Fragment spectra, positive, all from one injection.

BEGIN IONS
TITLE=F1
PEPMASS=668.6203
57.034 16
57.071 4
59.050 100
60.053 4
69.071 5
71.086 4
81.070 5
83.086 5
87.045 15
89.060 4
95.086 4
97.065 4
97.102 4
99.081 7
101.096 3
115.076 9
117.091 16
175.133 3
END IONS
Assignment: By mass alone: 117.091 C6H13O2+, 115.076 C6H11O2+, 99.081 C6H11O+, 87.045 C4H7O2+, 59.050 C3H7O+, 57.034 C3H5O+. RT = 46.1 min

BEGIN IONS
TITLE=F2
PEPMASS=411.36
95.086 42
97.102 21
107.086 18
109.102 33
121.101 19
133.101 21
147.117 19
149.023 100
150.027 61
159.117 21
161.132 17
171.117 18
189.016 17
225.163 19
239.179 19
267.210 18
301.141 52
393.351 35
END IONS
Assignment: By mass alone: 171.117 C13H15+, 121.101 C9H13+, 109.102 C8H13+, 107.086 C8H11+, 97.102 C7H13+, 95.086 C7H11+. RT = 46.1 min

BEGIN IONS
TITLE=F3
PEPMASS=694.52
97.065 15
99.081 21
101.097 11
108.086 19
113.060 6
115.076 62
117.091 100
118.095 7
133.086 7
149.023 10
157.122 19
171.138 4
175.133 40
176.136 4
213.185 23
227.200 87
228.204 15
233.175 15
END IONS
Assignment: By mass alone: 117.091 C6H13O2+, 115.076 C6H11O2+, 113.060 C6H9O2+, 101.097 C6H13O+, 99.081 C6H11O+, 97.065 C6H9O+. RT = 46.1 min

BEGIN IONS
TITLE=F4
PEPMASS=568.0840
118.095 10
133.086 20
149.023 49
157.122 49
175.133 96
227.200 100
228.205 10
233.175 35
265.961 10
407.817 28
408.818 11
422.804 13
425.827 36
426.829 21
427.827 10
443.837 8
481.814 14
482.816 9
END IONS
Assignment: Not annotated. RT = 46.2 min

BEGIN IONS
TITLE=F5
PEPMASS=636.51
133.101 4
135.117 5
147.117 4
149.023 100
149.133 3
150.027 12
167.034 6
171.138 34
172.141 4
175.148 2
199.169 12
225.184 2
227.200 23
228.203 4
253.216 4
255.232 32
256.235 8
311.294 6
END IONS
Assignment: By mass alone: 135.117 C10H15+. RT = 46.2 min

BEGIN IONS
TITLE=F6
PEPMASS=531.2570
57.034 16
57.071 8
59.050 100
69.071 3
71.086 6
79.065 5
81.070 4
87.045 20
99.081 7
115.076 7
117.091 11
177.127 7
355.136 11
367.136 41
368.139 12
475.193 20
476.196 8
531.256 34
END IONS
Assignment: By mass alone: 117.091 C6H13O2+, 115.076 C6H11O2+, 99.081 C6H11O+, 87.045 C4H7O2+, 71.086 C5H11+, 59.050 C3H7O+, 57.071 C4H9+, 57.034 C3H5O+. RT = 46.3 min

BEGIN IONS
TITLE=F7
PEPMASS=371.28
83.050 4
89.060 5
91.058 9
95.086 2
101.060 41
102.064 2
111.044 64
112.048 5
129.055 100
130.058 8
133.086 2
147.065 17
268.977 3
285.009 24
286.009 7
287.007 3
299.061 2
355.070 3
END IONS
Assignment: By mass alone: 111.044 C6H7O2+, 101.060 C5H9O2+. RT = 46.3 min

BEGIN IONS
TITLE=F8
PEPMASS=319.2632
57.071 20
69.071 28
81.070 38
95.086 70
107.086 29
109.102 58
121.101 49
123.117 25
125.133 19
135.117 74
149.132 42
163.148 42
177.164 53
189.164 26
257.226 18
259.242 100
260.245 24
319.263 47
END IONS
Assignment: By mass alone: 149.132 C11H17+, 135.117 C10H15+, 125.133 C9H17+, 123.117 C9H15+, 121.101 C9H13+, 109.102 C8H13+, 107.086 C8H11+, 95.086 C7H11+, 81.070 C6H9+, 69.071 C5H9+, 57.071 C4H9+. RT = 46.4 min

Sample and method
Organism or sample type: Theonella swinhoei
MS platform: Q Exactive
Preparation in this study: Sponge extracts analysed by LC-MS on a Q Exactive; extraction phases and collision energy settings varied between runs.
Data set: Theonella swinhoei (white chemotype)
Repository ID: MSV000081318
